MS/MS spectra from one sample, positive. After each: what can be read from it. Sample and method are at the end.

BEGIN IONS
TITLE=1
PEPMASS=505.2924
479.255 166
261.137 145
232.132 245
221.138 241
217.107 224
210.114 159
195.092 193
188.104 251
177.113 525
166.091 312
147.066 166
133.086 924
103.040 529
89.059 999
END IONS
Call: Low-mass fragments fit 103.040 C4H7O3+, 89.059 C4H9O2+. Retention 3.5 min.

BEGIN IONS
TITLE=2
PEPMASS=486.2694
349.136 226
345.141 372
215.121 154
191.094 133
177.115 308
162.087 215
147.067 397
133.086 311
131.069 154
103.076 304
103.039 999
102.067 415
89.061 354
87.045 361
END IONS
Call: Low-mass fragments fit 133.086 C6H13O3+, 103.076 C5H11O2+, 103.039 C4H7O3+, 87.045 C4H7O2+. Retention 3.5 min.

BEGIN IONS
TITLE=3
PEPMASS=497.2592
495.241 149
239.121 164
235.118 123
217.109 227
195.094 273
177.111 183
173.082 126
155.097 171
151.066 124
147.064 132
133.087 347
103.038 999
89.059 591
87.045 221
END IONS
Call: Low-mass fragments fit 133.087 C6H13O3+, 103.038 C4H7O3+, 89.059 C4H9O2+, 87.045 C4H7O2+. Retention 3.5 min.

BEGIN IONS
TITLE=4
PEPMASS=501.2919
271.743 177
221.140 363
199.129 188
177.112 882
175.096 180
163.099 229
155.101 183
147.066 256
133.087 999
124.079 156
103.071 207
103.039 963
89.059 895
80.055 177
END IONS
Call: Tentative composition C22H45O12+. A better scan would help confirm this. Retention 3.5 min.

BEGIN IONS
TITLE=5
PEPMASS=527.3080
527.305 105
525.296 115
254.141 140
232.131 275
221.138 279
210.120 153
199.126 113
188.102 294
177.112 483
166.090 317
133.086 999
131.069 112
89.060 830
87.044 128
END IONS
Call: Tentative composition C24H47O12+. A better scan would help confirm this. (p = 0.86). Retention 3.5 min.
Structure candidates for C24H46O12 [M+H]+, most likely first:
  C#COCCOCCOCCOCCOCCOCCOCCOCCOCCOCCOCCO, p=0.11
  C=C(C)C(=O)OCCOCCOCCOCCOCCOCCOCCOCCOCCOCCO, p=0.05
  other, p=0.84
Assigned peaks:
  87.044 C4H7O2+
  89.060 C4H9O2+
  131.069 C6H11O3+
  133.086 C6H13O3+
  177.112 C8H17O4+
  221.138 C10H21O5+
  527.305 C24H47O12+ (precursor)

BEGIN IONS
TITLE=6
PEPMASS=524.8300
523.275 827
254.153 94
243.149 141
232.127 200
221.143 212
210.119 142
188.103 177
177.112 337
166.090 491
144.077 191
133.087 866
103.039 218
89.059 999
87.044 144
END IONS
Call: Low-mass fragments fit 103.039 C4H7O3+, 89.059 C4H9O2+, 87.044 C4H7O2+. Retention 3.5 min.

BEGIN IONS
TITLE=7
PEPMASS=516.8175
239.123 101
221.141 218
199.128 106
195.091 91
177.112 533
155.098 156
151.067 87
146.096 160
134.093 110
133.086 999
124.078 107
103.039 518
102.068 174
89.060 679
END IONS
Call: Low-mass fragments fit 146.096 C10H12N+, 133.086 C6H13O3+, 103.039 C4H7O3+, 89.060 C4H9O2+. Retention 3.5 min.

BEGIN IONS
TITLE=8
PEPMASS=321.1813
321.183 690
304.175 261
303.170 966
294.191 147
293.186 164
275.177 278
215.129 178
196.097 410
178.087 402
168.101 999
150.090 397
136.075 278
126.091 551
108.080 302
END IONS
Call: C17H25N2O4+; most likely C17H24N2O4 as [M+H]+. No structure assigned. (p = 0.89). Retention 3.5 min.
Assigned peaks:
  108.080 C7H10N+
  126.091 C7H12NO+ loss of C10H13NO3
  136.075 C8H10NO+ loss of C9H15NO3
  150.090 C9H12NO+ loss of C8H13NO3
  168.101 C9H14NO2+ loss of C8H11NO2
  196.097 C10H14NO3+ loss of C7H11NO
  215.129 C14H17NO+•
  293.186 C16H25N2O3+ loss of CO
  303.170 C17H23N2O3+ loss of H2O
  321.183 C17H25N2O4+ (precursor)

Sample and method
Species: Homo sapiens
Instrument: maXis
Preparation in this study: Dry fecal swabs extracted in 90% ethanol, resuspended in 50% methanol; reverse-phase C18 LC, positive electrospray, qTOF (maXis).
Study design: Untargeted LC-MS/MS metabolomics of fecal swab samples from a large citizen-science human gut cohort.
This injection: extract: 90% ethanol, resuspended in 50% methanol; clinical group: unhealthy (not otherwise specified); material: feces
Study: AmericanGut3K dataset
Repository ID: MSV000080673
